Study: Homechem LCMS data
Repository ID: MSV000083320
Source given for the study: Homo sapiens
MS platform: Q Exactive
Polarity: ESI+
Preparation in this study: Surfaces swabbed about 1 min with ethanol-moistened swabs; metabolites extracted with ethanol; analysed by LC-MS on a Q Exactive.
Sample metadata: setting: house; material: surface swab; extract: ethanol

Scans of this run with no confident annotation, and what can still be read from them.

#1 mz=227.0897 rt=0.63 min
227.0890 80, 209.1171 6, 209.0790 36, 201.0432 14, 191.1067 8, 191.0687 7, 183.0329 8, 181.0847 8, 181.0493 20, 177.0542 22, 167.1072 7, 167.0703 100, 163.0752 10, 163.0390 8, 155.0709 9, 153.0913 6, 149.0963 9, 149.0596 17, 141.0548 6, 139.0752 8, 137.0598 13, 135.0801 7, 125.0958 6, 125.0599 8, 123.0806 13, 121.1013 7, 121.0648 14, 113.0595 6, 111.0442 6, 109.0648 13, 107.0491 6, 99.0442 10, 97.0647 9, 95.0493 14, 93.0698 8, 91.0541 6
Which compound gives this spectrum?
Ion formula probably C9H16NaO5+. (p = 0.56).
Assigned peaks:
- 227.0890 precursor
- 209.0790 C9H14NaO4+ (loss of H2O)
- 167.0703 C9H11O3+ (loss of H5NaO2)
- 155.0709 C8H11O3+ (loss of CH5NaO2)
- 153.0913 C9H13O2+ (loss of H3NaO3)
- 149.0596 C9H9O2+ (loss of H7NaO3)
- 141.0548 C7H9O3+ (loss of C2H7NaO2)
- 139.0752 C8H11O2+ (loss of CH5NaO3)
- 137.0598 C8H9O2+ (loss of CH7NaO3)
- 125.0599 C7H9O2+ (loss of C2H7NaO3)
- 121.0648 C8H9O+ (loss of CH7NaO4)
- 113.0595 C6H9O2+ (loss of C3H7NaO3)
- 111.0442 C6H7O2+ (loss of C3H9NaO3)
- 109.0648 C7H9O+ (loss of C2H7NaO4)
- 107.0491 C7H7O+ (loss of C2H9NaO4)
- 99.0442 C5H7O2+ (loss of C4H9NaO3)
- 97.0647 C6H9O+ (loss of C3H7NaO4)
- 95.0493 C6H7O+ (loss of C3H9NaO4)
- 93.0698 C7H9+ (loss of C2H7NaO5)
- 91.0541 C7H7+ (loss of C2H9NaO5)

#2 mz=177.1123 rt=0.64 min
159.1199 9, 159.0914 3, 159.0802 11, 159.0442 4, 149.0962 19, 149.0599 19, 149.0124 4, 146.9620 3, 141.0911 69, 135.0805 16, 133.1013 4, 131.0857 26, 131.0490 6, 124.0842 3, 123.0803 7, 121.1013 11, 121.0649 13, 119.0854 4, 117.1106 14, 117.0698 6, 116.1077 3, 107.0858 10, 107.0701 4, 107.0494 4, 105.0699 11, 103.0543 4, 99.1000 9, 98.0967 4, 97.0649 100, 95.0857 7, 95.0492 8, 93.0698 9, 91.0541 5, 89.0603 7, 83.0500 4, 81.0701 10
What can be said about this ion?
Likely formula C8H16O4 ([M+H]+, ion C8H17O4+). (p = 0.80).
Assigned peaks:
- 141.0911 C8H13O2+ (loss of 2 H2O)
- 107.0494 C7H7O+ (loss of CH10O3)
- 105.0699 C8H9+ (loss of H8O4)
- 97.0649 C6H9O+ (loss of C2H8O3)
- 95.0857 C7H11+ (loss of CH6O4)
- 95.0492 C6H7O+ (loss of C2H10O3)
- 93.0698 C7H9+ (loss of CH8O4)
- 91.0541 C7H7+ (loss of CH10O4)
- 89.0603 C4H9O2+ (loss of C4H8O2)
- 81.0701 C6H9+ (loss of C2H8O4)

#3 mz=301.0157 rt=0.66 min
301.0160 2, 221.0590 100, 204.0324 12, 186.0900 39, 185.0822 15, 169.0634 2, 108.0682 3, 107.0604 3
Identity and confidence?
Neutral losses: SO3 to 221.0590. Ranked ion formulas (unconfirmed): C10H10ClN4O3S+ (96% of fragment height).

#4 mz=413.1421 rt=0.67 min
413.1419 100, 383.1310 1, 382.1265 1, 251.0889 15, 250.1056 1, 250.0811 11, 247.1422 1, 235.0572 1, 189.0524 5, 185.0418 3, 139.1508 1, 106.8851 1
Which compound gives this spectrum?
Tentatively COc1cc(CC(O)CO)cc(OC)c1OC1OC(CO)C(O)C(O)C1O or a related isomer (C17H26O10, [M+Na]+). (p = 0.62).
Assigned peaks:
- 413.1419 precursor
- 383.1310 C16H24NaO9+ (loss of CH2O)
- 251.0889 C11H16NaO5+ (loss of C6H10O5)
- 250.0811 C11H15NaO5+•
- 189.0524 C9H10NaO3+
- 185.0418 C6H10NaO5+
Chance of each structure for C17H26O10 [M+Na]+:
- COc1cc(CC(O)CO)cc(OC)c1OC1OC(CO)C(O)C(O)C1O (0.62)
- not listed (0.38)

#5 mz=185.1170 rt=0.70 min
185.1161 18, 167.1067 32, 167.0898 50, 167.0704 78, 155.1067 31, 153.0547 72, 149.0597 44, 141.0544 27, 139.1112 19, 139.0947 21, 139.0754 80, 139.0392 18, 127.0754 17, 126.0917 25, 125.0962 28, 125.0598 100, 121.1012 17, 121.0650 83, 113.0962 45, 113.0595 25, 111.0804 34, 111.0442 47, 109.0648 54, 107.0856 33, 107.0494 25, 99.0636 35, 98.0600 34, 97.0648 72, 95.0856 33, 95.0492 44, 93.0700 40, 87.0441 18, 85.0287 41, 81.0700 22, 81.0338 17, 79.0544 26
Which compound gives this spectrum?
Likely formula C10H16O3 ([M+H]+, ion C10H17O3+). (p = 0.82).
Assigned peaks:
- 185.1161 precursor
- 167.1067 C10H15O2+ (loss of H2O)
- 155.1067 C9H15O2+ (loss of CH2O)
- 141.0544 C7H9O3+ (loss of C3H8)
- 139.1112 C9H15O+ (loss of CH2O2)
- 139.0754 C8H11O2+ (loss of C2H6O)
- 127.0754 C7H11O2+ (loss of C3H6O)
- 125.0598 C7H9O2+ (loss of C3H8O)
- 121.1012 C9H13+ (loss of CH2O2 + H2O)
- 121.0650 C8H9O+ (loss of C2H8O2)
- 113.0962 C7H13O+ (loss of C3H4O2)
- 113.0595 C6H9O2+ (loss of C4H8O)
- 111.0804 C7H11O+ (loss of C3H6O2)
- 111.0442 C6H7O2+ (loss of C4H10O)
- 109.0648 C7H9O+ (loss of C3H8O2)
- 107.0856 C8H11+ (loss of C2H6O3)
- 107.0494 C7H7O+ (loss of C3H10O2)
- 97.0648 C6H9O+ (loss of C4H8O2)
- 95.0856 C7H11+ (loss of C3H6O3)
- 95.0492 C6H7O+ (loss of C4H10O2)
- 93.0700 C7H9+ (loss of C3H8O3)
- 87.0441 C4H7O2+ (loss of C6H10O)
- 85.0287 C4H5O2+ (loss of C6H12O)
- 81.0700 C6H9+ (loss of C4H8O3)
- 81.0338 C5H5O+ (loss of C5H12O2)
- 79.0544 C6H7+ (loss of C4H10O3)

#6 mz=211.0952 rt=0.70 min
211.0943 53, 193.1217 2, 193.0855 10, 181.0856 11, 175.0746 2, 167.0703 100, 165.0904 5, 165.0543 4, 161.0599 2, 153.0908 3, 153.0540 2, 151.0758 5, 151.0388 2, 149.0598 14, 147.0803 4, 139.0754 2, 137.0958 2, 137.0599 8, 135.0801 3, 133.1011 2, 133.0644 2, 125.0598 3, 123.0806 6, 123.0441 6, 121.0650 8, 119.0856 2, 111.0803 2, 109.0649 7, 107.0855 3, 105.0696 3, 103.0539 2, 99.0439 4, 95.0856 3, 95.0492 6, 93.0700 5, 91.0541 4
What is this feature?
Ion formula probably C9H16NaO4+. This spectrum alone may not be enough to confirm it.

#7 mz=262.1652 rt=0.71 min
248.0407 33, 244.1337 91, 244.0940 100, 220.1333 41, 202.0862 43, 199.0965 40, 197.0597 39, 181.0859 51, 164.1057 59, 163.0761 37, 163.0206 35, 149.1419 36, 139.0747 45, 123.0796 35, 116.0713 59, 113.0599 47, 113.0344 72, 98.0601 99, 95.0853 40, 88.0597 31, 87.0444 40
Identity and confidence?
Ion formula probably C12H24NO5+. This scan alone may not settle the call.

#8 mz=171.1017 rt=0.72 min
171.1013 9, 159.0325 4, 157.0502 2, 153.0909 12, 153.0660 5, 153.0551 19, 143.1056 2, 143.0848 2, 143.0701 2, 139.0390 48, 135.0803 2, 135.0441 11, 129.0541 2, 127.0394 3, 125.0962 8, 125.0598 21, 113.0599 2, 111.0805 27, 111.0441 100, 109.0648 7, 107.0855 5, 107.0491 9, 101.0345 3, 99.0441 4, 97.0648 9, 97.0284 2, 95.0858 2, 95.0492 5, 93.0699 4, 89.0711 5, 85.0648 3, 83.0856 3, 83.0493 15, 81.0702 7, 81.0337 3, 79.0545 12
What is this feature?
Likely formula C9H14O3 ([M+H]+, ion C9H15O3+). (p = 0.79).
Assigned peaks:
- 171.1013 precursor
- 153.0909 C9H13O2+ (loss of H2O)
- 125.0598 C7H9O2+ (loss of C2H6O)
- 111.0805 C7H11O+ (loss of C2H4O2)
- 111.0441 C6H7O2+ (loss of C3H8O)
- 109.0648 C7H9O+ (loss of C2H6O2)
- 107.0855 C8H11+ (loss of CH2O2 + H2O)
- 107.0491 C7H7O+ (loss of C2H8O2)
- 99.0441 C5H7O2+ (loss of C4H8O)
- 97.0648 C6H9O+ (loss of C3H6O2)
- 95.0492 C6H7O+ (loss of C3H8O2)
- 93.0699 C7H9+ (loss of C2H6O3)
- 83.0493 C5H7O+ (loss of C4H8O2)
- 81.0702 C6H9+ (loss of C3H6O3)
- 79.0545 C6H7+ (loss of C3H8O3)

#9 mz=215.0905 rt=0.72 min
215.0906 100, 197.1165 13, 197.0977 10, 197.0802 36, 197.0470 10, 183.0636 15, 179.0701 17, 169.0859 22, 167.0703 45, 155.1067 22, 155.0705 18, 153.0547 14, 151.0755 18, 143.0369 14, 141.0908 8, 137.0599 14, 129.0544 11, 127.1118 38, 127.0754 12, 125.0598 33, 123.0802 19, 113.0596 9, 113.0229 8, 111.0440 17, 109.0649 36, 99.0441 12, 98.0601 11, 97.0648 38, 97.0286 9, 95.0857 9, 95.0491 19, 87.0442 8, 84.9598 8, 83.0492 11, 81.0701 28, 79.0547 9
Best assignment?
Ion formula probably C10H15O5+. This scan alone may not settle the call. (p = 0.84).
Assigned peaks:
- 215.0906 precursor
- 197.0802 C10H13O4+ (loss of H2O)
- 179.0701 C10H11O3+ (loss of 2 H2O)
- 169.0859 C9H13O3+ (loss of CH2O2)
- 167.0703 C9H11O3+ (loss of CH4O2)
- 155.0705 C8H11O3+ (loss of C2H4O2)
- 153.0547 C8H9O3+ (loss of C2H6O2)
- 151.0755 C9H11O2+ (loss of CH2O2 + H2O)
- 141.0908 C8H13O2+ (loss of C2H2O3)
- 137.0599 C8H9O2+ (loss of C2H6O3)
- 129.0544 C6H9O3+ (loss of C4H6O2)
- 127.1118 C8H15O+ (loss of C2O4)
- 127.0754 C7H11O2+ (loss of C3H4O3)
- 125.0598 C7H9O2+ (loss of C3H6O3)
- 113.0596 C6H9O2+ (loss of C4H6O3)
- 113.0229 C5H5O3+ (loss of C5H10O2)
- 111.0440 C6H7O2+ (loss of C4H8O3)
- 109.0649 C7H9O+ (loss of C3H6O4)
- 99.0441 C5H7O2+ (loss of C5H8O3)
- 97.0648 C6H9O+ (loss of C4H6O4)
- 97.0286 C5H5O2+ (loss of C5H10O3)
- 95.0857 C7H11+ (loss of C3H4O5)
- 95.0491 C6H7O+ (loss of C4H8O4)
- 87.0442 C4H7O2+ (loss of C6H8O3)
- 83.0492 C5H7O+ (loss of C5H8O4)
- 81.0701 C6H9+ (loss of C4H6O5)
- 79.0547 C6H7+ (loss of C4H8O5)

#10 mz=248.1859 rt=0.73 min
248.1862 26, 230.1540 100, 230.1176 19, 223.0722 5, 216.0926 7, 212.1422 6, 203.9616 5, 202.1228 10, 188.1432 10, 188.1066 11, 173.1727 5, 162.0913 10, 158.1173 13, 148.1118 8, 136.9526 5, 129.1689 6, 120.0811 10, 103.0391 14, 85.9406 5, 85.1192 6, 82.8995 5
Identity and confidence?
Ion formula probably C12H26NO4+. This scan alone may not settle the call.

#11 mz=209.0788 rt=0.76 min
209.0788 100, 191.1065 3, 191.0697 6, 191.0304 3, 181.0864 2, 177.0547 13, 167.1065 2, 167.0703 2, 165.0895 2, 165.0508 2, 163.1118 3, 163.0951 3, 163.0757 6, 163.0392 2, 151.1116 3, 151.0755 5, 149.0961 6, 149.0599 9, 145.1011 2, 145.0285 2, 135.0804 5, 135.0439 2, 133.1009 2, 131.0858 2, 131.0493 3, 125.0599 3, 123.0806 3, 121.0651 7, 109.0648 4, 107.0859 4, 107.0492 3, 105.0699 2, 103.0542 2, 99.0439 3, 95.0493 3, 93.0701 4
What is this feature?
Likely formula C9H14O4 ([M+Na]+, ion C9H14NaO4+). Another ion of the same compound would help confirm this. (p = 0.88).
Assigned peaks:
- 209.0788 precursor
- 167.0703 C9H11O3+ (loss of H3NaO)
- 165.0895 C8H14NaO2+ (loss of CO2)
- 151.0755 C9H11O2+ (loss of H3NaO2)
- 149.0599 C9H9O2+ (loss of H5NaO2)
- 135.0439 C8H7O2+ (loss of CH7NaO2)
- 131.0493 C9H7O+ (loss of H7NaO3)
- 125.0599 C7H9O2+ (loss of C2H5NaO2)
- 121.0651 C8H9O+ (loss of CH5NaO3)
- 109.0648 C7H9O+ (loss of C2H5NaO3)
- 107.0859 C8H11+ (loss of CH3NaO4)
- 107.0492 C7H7O+ (loss of C2H7NaO3)
- 105.0699 C8H9+ (loss of CH5NaO4)
- 103.0542 C8H7+ (loss of CH7NaO4)
- 99.0439 C5H7O2+ (loss of C4H7NaO2)
- 95.0493 C6H7O+ (loss of C3H7NaO3)
- 93.0701 C7H9+ (loss of C2H5NaO4)

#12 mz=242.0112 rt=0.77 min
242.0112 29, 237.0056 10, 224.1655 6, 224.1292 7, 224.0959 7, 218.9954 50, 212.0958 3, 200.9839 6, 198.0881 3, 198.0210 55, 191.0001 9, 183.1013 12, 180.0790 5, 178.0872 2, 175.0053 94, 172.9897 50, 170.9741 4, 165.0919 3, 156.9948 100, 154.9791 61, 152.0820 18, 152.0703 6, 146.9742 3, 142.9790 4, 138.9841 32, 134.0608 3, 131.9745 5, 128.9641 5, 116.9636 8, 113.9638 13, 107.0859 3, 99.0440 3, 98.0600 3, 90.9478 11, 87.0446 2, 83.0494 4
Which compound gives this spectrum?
Reads as iron adduct ion (FeC8H12NO4+). (p = 0.91)

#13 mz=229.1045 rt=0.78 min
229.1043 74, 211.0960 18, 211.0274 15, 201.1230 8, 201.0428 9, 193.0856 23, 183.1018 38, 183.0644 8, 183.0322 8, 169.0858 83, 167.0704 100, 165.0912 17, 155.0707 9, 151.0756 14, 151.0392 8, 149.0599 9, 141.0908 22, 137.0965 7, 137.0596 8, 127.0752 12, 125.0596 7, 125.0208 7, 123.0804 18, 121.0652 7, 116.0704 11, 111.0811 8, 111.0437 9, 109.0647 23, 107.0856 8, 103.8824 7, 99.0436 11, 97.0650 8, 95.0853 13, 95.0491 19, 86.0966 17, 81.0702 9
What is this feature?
By mass alone: 155.0707 C8H11O3+, 86.0966 C5H12N+.

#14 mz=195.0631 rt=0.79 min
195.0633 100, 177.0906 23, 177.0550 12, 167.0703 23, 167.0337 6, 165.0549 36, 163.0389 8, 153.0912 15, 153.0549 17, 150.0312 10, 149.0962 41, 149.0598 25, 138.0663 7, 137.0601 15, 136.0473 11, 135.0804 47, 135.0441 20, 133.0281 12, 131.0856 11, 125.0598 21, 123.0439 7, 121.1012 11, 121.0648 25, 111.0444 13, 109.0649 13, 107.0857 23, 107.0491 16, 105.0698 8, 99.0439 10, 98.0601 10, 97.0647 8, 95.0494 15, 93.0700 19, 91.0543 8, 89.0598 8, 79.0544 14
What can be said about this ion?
Ion formula probably C8H12NaO4+.

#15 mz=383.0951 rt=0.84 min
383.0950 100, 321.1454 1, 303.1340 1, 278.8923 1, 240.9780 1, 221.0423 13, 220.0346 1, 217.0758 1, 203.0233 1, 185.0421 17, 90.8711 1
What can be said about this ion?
[M+Na]+ of C15H20O10; probably COc1cc(C(=O)OC2OC(CO)C(O)C(O)C2O)cc(O)c1OC or a near isomer. (p = 0.76).
Assigned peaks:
- 383.0950 precursor
- 221.0423 C9H10NaO5+ (loss of C6H10O5)
- 185.0421 C6H10NaO5+ (loss of C9H10O5)
Chance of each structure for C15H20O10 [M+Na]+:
- Benzoic acid + 1O, 2MeO, O-Hex, COc1cc(C(=O)OC2OC(CO)C(O)C(O)C2O)cc(OC)c1O (0.04)
- Glucosyringic acid, COc1cc(C(=O)O)cc(OC)c1OC1OC(CO)C(O)C(O)C1O (0.04)
- COc1cc(C(=O)OC2OC(CO)C(O)C(O)C2O)cc(O)c1OC (0.03)
- not listed (0.89)

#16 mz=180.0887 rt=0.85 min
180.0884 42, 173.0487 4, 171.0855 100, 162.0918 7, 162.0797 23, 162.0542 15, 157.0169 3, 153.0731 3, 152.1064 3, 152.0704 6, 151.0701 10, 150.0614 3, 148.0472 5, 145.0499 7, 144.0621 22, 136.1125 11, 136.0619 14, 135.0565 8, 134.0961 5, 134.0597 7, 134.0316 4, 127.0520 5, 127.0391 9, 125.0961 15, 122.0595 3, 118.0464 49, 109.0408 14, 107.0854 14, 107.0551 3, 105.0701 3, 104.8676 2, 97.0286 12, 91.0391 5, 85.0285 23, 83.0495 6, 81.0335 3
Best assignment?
Ion formula probably C7H10N5O+. This scan alone may not settle the call.
